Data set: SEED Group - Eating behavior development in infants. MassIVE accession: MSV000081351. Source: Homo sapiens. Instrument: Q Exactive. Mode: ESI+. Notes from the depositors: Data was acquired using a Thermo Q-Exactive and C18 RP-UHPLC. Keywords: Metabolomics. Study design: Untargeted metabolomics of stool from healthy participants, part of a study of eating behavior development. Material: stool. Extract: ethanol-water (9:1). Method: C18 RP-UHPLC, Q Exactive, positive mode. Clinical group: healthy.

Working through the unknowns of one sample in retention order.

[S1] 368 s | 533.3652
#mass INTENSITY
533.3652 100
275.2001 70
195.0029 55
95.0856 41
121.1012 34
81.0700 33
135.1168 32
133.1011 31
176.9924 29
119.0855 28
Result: Ion formula probably C26H54NaO9+. Another ion of the same compound would help confirm this.
Peak assignments: 81.0700 C6H9+; 95.0856 C7H11+; 119.0855 C9H11+; 133.1011 C10H13+; 135.1168 C10H15+; 275.2001 C18H27O2+; 533.3652 C26H54NaO9+ precursor

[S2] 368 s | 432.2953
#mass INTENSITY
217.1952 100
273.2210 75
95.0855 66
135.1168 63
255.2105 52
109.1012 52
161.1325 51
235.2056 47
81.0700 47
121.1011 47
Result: Likely formula C22H38O7 ([M+NH4]+, ion C22H42NO7+).
Peak assignments: 81.0700 C6H9+; 95.0855 C7H11+; 109.1012 C8H13+; 135.1168 C10H15+; 161.1325 C12H17+; 217.1952 C16H25+; 235.2056 C16H27O+; 255.2105 C19H27+; 273.2210 C19H29O+

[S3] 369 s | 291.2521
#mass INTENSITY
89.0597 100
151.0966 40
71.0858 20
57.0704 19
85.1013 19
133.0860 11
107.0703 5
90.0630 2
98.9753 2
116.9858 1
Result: Tentatively 2-[2-(2-decoxyethoxy)ethoxy]ethanol, CCCCCCCCCCOCCOCCOCCO or a related isomer (C16H34O4, [M+H]+).
Peak assignments: 57.0704 C4H9+; 71.0858 C5H11+; 85.1013 C6H13+; 107.0703 C4H11O3+; 151.0966 C6H15O4+
Ranked candidates for C16H34O4 [M+H]+: 2-[2-(2-decoxyethoxy)ethoxy]ethanol, CCCCCCCCCCOCCOCCOCCO (0.70); 2-[2-(2-decan-2-yloxyethoxy)ethoxy]ethanol, CCCCCCCCC(C)OCCOCCOCCO (0.07); none of these (0.23)

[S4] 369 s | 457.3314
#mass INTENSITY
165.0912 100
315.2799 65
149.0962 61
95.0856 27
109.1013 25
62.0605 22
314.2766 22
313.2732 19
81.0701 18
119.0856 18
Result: Likely formula C29H44O4 ([M+H]+, ion C29H45O4+). A better scan would help confirm this.
Peak assignments: 81.0701 C6H9+; 95.0856 C7H11+; 109.1013 C8H13+; 119.0856 C9H11+; 149.0962 C10H13O+; 165.0912 C10H13O2+; 313.2732 C19H37O3+
Ranked candidates for C29H44O4 [M+H]+: CC(=CCCC(C)=CCCC1(C)CCc2c(C)c(O)c(C)c(C)c2O1)CCC=C(CO)CO (0.13); CC(=CCCC1(C)CCc2c(C)c(O)c(C)c(C)c2O1)CCC=C(C)CCCC(C)C(=O)O (in silico) (0.04); none of these (0.83)

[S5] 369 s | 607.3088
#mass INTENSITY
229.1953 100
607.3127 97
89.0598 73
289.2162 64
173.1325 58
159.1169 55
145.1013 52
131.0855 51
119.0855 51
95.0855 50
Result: Likely formula C30H48O11 ([M+Na]+, ion C30H48NaO11+). Another ion of the same compound would help confirm this.
Peak assignments: 89.0598 C4H9O2+; 95.0855 C7H11+; 119.0855 C9H11+; 131.0855 C10H11+; 145.1013 C11H13+; 159.1169 C12H15+; 173.1325 C13H17+; 229.1953 C17H25+; 289.2162 C19H29O2+; 607.3127 C30H48NaO11+ precursor

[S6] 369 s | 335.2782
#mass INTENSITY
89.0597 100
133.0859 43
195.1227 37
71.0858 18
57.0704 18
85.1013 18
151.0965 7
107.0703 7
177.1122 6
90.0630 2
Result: Tentatively 2-[2-[2-(2-decoxyethoxy)ethoxy]ethoxy]ethanol, CCCCCCCCCCOCCOCCOCCOCCO or a related isomer (C18H38O5, [M+H]+). Class: Organooxygen compounds.
Peak assignments: 57.0704 C4H9+; 71.0858 C5H11+; 85.1013 C6H13+; 107.0703 C4H11O3+; 151.0965 C6H15O4+; 195.1227 C8H19O5+
Ranked candidates for C18H38O5 [M+H]+: 2-[2-[2-(2-decoxyethoxy)ethoxy]ethoxy]ethanol, CCCCCCCCCCOCCOCCOCCOCCO (0.70); none of these (0.30)

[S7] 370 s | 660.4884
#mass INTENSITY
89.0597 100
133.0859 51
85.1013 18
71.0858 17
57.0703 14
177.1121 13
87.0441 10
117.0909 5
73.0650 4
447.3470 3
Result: Tentatively CCCCCCCCCCOCCOCCOCCOCCOCCOCCOCCOCCOCCOCCOCCO or a related isomer (C32H66O12, [M+NH4]+). Class: Organooxygen compounds.
Peak assignments: 57.0703 C4H9+; 71.0858 C5H11+; 73.0650 C4H9O+; 85.1013 C6H13+; 87.0441 C4H7O2+; 89.0597 C4H9O2+; 117.0909 C6H13O2+; 133.0859 C6H13O3+; 177.1121 C8H17O4+
Ranked candidates for C32H66O12 [M+NH4]+: CCCCCCCCCCOCCOCCOCCOCCOCCOCCOCCOCCOCCOCCOCCO (0.61); none of these (0.39)

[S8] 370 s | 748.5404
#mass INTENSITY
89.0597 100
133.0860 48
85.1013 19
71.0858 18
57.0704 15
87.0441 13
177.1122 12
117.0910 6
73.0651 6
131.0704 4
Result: Tentatively CCCCCCCCCCOCCOCCOCCOCCOCCOCCOCCOCCOCCOCCOCCOCCOCCO or a related isomer (C36H74O14, [M+NH4]+). Class: Organooxygen compounds.
Peak assignments: 57.0704 C4H9+; 71.0858 C5H11+; 73.0651 C4H9O+; 85.1013 C6H13+; 87.0441 C4H7O2+; 89.0597 C4H9O2+; 117.0910 C6H13O2+; 133.0860 C6H13O3+; 177.1122 C8H17O4+
Ranked candidates for C36H74O14 [M+NH4]+: CCCCCCCCCCOCCOCCOCCOCCOCCOCCOCCOCCOCCOCCOCCOCCOCCO (0.61); none of these (0.39)

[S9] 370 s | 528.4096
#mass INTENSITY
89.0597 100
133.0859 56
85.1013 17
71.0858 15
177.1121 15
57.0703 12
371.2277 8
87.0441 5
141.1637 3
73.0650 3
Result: [M+NH4]+ of C26H54O9; probably CCCCCCCCCCOCCOCCOCCOCCOCCOCCOCCOCCO or a near isomer. Class: Organooxygen compounds.
Peak assignments: 57.0703 C4H9+; 71.0858 C5H11+; 85.1013 C6H13+; 87.0441 C4H7O2+; 89.0597 C4H9O2+; 133.0859 C6H13O3+; 177.1121 C8H17O4+; 371.2277 C16H35O9+
Ranked candidates for C26H54O9 [M+NH4]+: CCCCCCCCCCOCCOCCOCCOCCOCCOCCOCCOCCO (0.71); none of these (0.29)

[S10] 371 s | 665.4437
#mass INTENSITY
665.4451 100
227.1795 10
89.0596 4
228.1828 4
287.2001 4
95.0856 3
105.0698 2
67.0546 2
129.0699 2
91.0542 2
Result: Tentatively CCCCCCCCCCOCCOCCOCCOCCOCCOCCOCCOCCOCCOCCOCCO or a related isomer (C32H66O12, [M+Na]+). Class: Organooxygen compounds. Another ion of the same compound would help confirm this.
Peak assignments: 67.0546 C5H7+; 89.0596 C4H9O2+; 91.0542 C7H7+; 95.0856 C7H11+; 105.0698 C8H9+; 129.0699 C10H9+; 227.1795 C17H23+; 287.2001 C19H27O2+; 665.4451 C32H66NaO12+ precursor

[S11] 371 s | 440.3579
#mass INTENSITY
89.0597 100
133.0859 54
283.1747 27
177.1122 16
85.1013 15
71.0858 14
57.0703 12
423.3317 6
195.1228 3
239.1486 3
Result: Tentatively CCCCCCCCCCOCCOCCOCCOCCOCCOCCO or a related isomer (C22H46O7, [M+NH4]+). Class: Organooxygen compounds.
Peak assignments: 57.0703 C4H9+; 71.0858 C5H11+; 85.1013 C6H13+; 89.0597 C4H9O2+; 133.0859 C6H13O3+; 177.1122 C8H17O4+; 283.1747 C12H27O7+; 423.3317 C22H47O7+ (NH3 lost)
Ranked candidates for C22H46O7 [M+NH4]+: CCCCCCCCCCOCCOCCOCCOCCOCCOCCO (0.63); CC(C)CCCCCCCOCCOCCOCCOCCOCCOCCO (0.06); none of these (0.31)

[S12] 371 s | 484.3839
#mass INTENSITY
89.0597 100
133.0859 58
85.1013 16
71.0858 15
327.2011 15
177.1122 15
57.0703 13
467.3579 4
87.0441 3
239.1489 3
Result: Tentatively CCCCCCCCCCOCCOCCOCCOCCOCCOCCOCCO or a related isomer (C24H50O8, [M+NH4]+). Class: Organooxygen compounds.
Peak assignments: 57.0703 C4H9+; 71.0858 C5H11+; 85.1013 C6H13+; 89.0597 C4H9O2+; 133.0859 C6H13O3+; 177.1122 C8H17O4+; 327.2011 C14H31O8+
Ranked candidates for C24H50O8 [M+NH4]+: CCCCCCCCCCOCCOCCOCCOCCOCCOCCOCCO (0.68); none of these (0.32)

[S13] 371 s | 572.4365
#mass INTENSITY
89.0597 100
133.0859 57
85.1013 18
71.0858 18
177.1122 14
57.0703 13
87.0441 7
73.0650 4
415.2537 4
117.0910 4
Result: Tentatively CCCCCCCCCCOCCOCCOCCOCCOCCOCCOCCOCCOCCO or a related isomer (C28H58O10, [M+NH4]+).
Peak assignments: 57.0703 C4H9+; 71.0858 C5H11+; 73.0650 C4H9O+; 85.1013 C6H13+; 87.0441 C4H7O2+; 89.0597 C4H9O2+; 133.0859 C6H13O3+; 177.1122 C8H17O4+
Ranked candidates for C28H58O10 [M+NH4]+: CCCCCCCCCCOCCOCCOCCOCCOCCOCCOCCOCCOCCO (0.54); CC(C)CCCCCCCOCCOCCOCCOCCOCCOCCOCCOCCOCCO (0.04); none of these (0.42)

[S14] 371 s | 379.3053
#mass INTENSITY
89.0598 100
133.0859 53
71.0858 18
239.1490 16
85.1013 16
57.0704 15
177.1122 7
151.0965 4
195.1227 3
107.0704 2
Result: Tentatively 2-[2-[2-[2-(2-decoxyethoxy)ethoxy]ethoxy]ethoxy]ethanol, CCCCCCCCCCOCCOCCOCCOCCOCCO or a related isomer (C20H42O6, [M+H]+). Class: Organooxygen compounds.
Peak assignments: 57.0704 C4H9+; 71.0858 C5H11+; 85.1013 C6H13+; 89.0598 C4H9O2+; 133.0859 C6H13O3+; 177.1122 C8H17O4+; 239.1490 C10H23O6+
Ranked candidates for C20H42O6 [M+H]+: 2-[2-[2-[2-(2-decoxyethoxy)ethoxy]ethoxy]ethoxy]ethanol, CCCCCCCCCCOCCOCCOCCOCCOCCO (0.63); CCCCCCC(C)CCOCCOCCOCCOCCOCCO (0.03); none of these (0.34)

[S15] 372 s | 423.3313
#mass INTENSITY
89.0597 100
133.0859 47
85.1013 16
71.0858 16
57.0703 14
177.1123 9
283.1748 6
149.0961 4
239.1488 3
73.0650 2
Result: Tentatively CCCCCCCCCCOCCOCCOCCOCCOCCOCCO or a related isomer (C22H46O7, [M+H]+). Class: Organooxygen compounds.
Peak assignments: 57.0703 C4H9+; 71.0858 C5H11+; 85.1013 C6H13+; 89.0597 C4H9O2+; 133.0859 C6H13O3+; 149.0961 C10H13O+; 177.1123 C8H17O4+; 283.1748 C12H27O7+
Ranked candidates for C22H46O7 [M+H]+: CCCCCCCCCCOCCOCCOCCOCCOCCOCCO (0.60); none of these (0.40)

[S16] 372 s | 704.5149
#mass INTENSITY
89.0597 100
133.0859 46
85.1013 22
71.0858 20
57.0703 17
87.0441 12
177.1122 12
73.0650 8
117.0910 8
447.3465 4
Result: Tentatively CCCCCCCCCCOCCOCCOCCOCCOCCOCCOCCOCCOCCOCCOCCOCCO or a related isomer (C34H70O13, [M+NH4]+). Class: Organooxygen compounds.
Peak assignments: 57.0703 C4H9+; 71.0858 C5H11+; 73.0650 C4H9O+; 85.1013 C6H13+; 87.0441 C4H7O2+; 89.0597 C4H9O2+; 117.0910 C6H13O2+; 133.0859 C6H13O3+; 177.1122 C8H17O4+
Ranked candidates for C34H70O13 [M+NH4]+: CCCCCCCCCCOCCOCCOCCOCCOCCOCCOCCOCCOCCOCCOCCOCCO (0.58); none of these (0.42)

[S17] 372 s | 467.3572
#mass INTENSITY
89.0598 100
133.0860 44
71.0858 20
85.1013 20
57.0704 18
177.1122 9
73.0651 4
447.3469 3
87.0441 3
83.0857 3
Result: Tentatively CCCCCCCCCCOCCOCCOCCOCCOCCOCCOCCO or a related isomer (C24H50O8, [M+H]+). Class: Organooxygen compounds.
Peak assignments: 57.0704 C4H9+; 71.0858 C5H11+; 73.0651 C4H9O+; 85.1013 C6H13+; 89.0598 C4H9O2+; 133.0860 C6H13O3+; 177.1122 C8H17O4+
Ranked candidates for C24H50O8 [M+H]+: CCCCCCCCCCOCCOCCOCCOCCOCCOCCOCCO (0.55); none of these (0.45)

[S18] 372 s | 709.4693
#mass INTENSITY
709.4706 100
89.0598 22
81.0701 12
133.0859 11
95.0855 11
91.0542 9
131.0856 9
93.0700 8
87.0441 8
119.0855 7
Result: Likely formula C34H70O13 ([M+Na]+, ion C34H70NaO13+). Class: Organooxygen compounds. Another ion of the same compound would help confirm this.
Peak assignments: 81.0701 C6H9+; 87.0441 C4H7O2+; 89.0598 C4H9O2+; 91.0542 C7H7+; 93.0700 C7H9+; 95.0855 C7H11+; 119.0855 C9H11+; 131.0856 C10H11+; 133.0859 C6H13O3+; 709.4706 C34H70NaO13+ precursor

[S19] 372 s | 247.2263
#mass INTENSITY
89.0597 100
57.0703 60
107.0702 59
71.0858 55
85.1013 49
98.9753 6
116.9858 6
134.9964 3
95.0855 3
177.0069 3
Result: Tentatively 2-(2-decoxyethoxy)ethanol, CCCCCCCCCCOCCOCCO or a related isomer (C14H30O3, [M+H]+).
Peak assignments: 57.0703 C4H9+; 71.0858 C5H11+; 85.1013 C6H13+; 107.0702 C4H11O3+
Ranked candidates for C14H30O3 [M+H]+: 2-(2-decoxyethoxy)ethanol, CCCCCCCCCCOCCOCCO (0.69); none of these (0.31)

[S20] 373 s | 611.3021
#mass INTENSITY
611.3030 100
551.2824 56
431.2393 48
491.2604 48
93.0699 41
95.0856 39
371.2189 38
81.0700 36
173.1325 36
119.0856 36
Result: Losses from the precursor: C2H4O2 to 551.2824, C6H12O6 to 431.2393. By mass alone: 173.1325 C13H17+, 119.0856 C9H11+, 95.0856 C7H11+, 93.0699 C7H9+, 81.0700 C6H9+. Ranked ion formulas (unconfirmed): C26H47N2O14+ (100% of fragment height).

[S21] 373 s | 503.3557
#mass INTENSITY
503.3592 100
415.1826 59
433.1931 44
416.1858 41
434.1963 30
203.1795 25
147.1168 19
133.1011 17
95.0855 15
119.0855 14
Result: By mass alone: 147.1168 C11H15+, 133.1011 C10H13+, 119.0855 C9H11+, 95.0855 C7H11+.

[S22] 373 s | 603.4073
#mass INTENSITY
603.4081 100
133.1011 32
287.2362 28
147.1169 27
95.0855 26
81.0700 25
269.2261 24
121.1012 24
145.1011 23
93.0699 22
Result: By mass alone: 147.1169 C11H15+, 145.1011 C11H13+, 133.1011 C10H13+, 95.0855 C7H11+, 93.0699 C7H9+, 81.0700 C6H9+. Ranked ion formulas (unconfirmed): C32H59O10+ (100% of fragment height).

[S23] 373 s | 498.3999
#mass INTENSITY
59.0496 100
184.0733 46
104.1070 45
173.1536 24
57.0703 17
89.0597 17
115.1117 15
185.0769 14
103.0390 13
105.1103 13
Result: By mass alone: 104.1070 C5H14NO+, 103.0390 C4H7O3+, 89.0597 C4H9O2+, 59.0496 C3H7O+, 57.0703 C4H9+. Commonly read as 104.1070 (choline), 89.0597 (polyethylene glycol unit), though other structures fit.

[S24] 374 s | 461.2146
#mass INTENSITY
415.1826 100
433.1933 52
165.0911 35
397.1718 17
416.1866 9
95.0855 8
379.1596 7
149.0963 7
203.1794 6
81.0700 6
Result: By mass alone: 149.0963 C10H13O+, 95.0855 C7H11+, 81.0700 C6H9+.

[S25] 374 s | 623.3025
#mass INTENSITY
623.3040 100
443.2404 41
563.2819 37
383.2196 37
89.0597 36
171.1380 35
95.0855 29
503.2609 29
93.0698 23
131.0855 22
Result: Losses from the precursor: C2H4O2 to 563.2819, C6H12O6 to 443.2404. By mass alone: 131.0855 C10H11+, 95.0855 C7H11+, 93.0698 C7H9+, 89.0597 C4H9O2+. Commonly read as 89.0597 (polyethylene glycol unit), though other structures fit. Ranked ion formulas (unconfirmed): C27H47N2O14+ (100% of fragment height).

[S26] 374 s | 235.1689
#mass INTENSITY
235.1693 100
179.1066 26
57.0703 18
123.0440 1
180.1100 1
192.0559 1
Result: [M+H]+ of C15H22O2, probably 3,5-Ditert-butyl-4-hydroxybenzaldehyde, CC(C)(C)c1cc(C=O)cc(C(C)(C)C)c1O.
Peak assignments: 57.0703 C4H9+ (*C(C)(C)C); 123.0440 C7H7O2+; 179.1066 C11H15O2+ (*c1cc(C=O)cc(C(C)(C)C)c1O); 235.1693 C15H23O2+ precursor
Ranked candidates for C15H22O2 [M+H]+: 3,5-Ditert-butyl-4-hydroxybenzaldehyde, CC(C)(C)c1cc(C=O)cc(C(C)(C)C)c1O (0.88); 3,5-Di-tert-butylsalicylaldehyde, CC(C)(C)c1cc(C=O)c(O)c(C(C)(C)C)c1 (0.06); none of these (0.06)

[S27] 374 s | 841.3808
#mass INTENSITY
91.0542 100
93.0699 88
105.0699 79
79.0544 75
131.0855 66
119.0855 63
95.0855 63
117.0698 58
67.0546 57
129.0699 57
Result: By mass alone: 131.0855 C10H11+, 129.0699 C10H9+, 119.0855 C9H11+, 117.0698 C9H9+, 105.0699 C8H9+, 95.0855 C7H11+, 93.0699 C7H9+, 91.0542 C7H7+, 79.0544 C6H7+, 67.0546 C5H7+. Commonly read as 91.0542 (benzyl or tropylium), though other structures fit.

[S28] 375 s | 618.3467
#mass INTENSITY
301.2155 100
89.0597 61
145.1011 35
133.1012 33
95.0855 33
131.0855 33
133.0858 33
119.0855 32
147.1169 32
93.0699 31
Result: Likely formula C30H48O12 ([M+NH4]+, ion C30H52NO12+). A better scan would help confirm this.
Peak assignments: 89.0597 C4H9O2+; 93.0699 C7H9+; 95.0855 C7H11+; 119.0855 C9H11+; 131.0855 C10H11+; 133.0858 C6H13O3+; 133.1012 C10H13+; 145.1011 C11H13+; 147.1169 C11H15+; 301.2155 C20H29O2+

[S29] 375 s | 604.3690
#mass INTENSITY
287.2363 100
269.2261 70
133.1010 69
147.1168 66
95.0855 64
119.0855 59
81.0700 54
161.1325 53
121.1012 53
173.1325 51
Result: Ranked ion formulas (unconfirmed): C30H54NO11+ (100% of fragment height). If C30H54NO11+: fragment formulas: 287.2363 C20H31O+, 269.2261 C20H29+, 173.1325 C13H17+, 161.1325 C12H17+, 147.1168 C11H15+, 133.1010 C10H13+, 119.0855 C9H11+, 95.0855 C7H11+, 81.0700 C6H9+.

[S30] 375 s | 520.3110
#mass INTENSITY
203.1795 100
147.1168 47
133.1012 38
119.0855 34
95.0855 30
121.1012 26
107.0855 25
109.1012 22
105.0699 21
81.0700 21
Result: Ion formula probably C23H47NNaO10+. Another ion of the same compound would help confirm this.
Peak assignments: 81.0700 C6H9+; 95.0855 C7H11+; 105.0699 C8H9+; 107.0855 C8H11+; 109.1012 C8H13+; 119.0855 C9H11+; 133.1012 C10H13+; 147.1168 C11H15+; 203.1795 C15H23+

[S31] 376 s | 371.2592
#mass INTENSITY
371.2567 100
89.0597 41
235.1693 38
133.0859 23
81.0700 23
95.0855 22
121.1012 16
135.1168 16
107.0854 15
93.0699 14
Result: Tentatively 3-oxochola-4,6-dien-24-oate, CC(CCC(=O)O)C1CCC2C3C=CC4=CC(=O)CCC4(C)C3CCC12C or a related isomer (C24H34O3, [M+H]+). Class: Steroids and steroid derivatives.
Peak assignments: 81.0700 C6H9+; 93.0699 C7H9+; 95.0855 C7H11+; 107.0854 C8H11+; 135.1168 C10H15+; 235.1693 C15H23O2+; 371.2567 C24H35O3+ precursor
Ranked candidates for C24H34O3 [M+H]+: 3-oxochola-4,6-dien-24-oate, CC(CCC(=O)O)C1CCC2C3C=CC4=CC(=O)CCC4(C)C3CCC12C (0.48); CC(CCC(=O)O)C1CCC2C3C=CC4=CCCC(=O)C4(C)C3CCC12C (0.10); CC(CC(=O)O)C1CCC2C3C=CC4=CC(=O)CC(C)C4(C)C3CCC12C (0.06); none of these (0.36)

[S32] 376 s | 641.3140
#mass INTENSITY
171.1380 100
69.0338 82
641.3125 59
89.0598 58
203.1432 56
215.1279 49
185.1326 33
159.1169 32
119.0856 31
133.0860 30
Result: By mass alone: 159.1169 C12H15+, 133.0860 C6H13O3+, 119.0856 C9H11+, 89.0598 C4H9O2+, 69.0338 C4H5O+. Commonly read as 133.0860 (polyethylene glycol unit), 89.0598 (polyethylene glycol unit), though other structures fit. Ranked ion formulas (unconfirmed): C32H49O13+ (100% of fragment height).

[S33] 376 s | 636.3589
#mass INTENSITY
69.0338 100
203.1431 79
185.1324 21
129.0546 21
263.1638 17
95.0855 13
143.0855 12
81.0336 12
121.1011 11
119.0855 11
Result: Ranked ion formulas (unconfirmed): C30H54NO13+ (100% of fragment height). Top candidate: [M+NH4]+ of C30H50O13. If C30H54NO13+: main product ions: 263.1638 C16H23O3+, 203.1431 C14H19O+, 185.1324 C14H17+, 143.0855 C11H11+, 129.0546 C6H9O3+, 119.0855 C9H11+, 95.0855 C7H11+, 81.0336 C5H5O+, 69.0338 C4H5O+.

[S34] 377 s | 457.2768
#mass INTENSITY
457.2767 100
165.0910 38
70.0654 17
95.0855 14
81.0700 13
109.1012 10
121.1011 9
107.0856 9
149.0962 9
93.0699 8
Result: By mass alone: 149.0962 C10H13O+, 109.1012 C8H13+, 107.0856 C8H11+, 95.0855 C7H11+, 93.0699 C7H9+, 81.0700 C6H9+, 70.0654 C4H8N+. Commonly read as 70.0654 (proline immonium), though other structures fit.
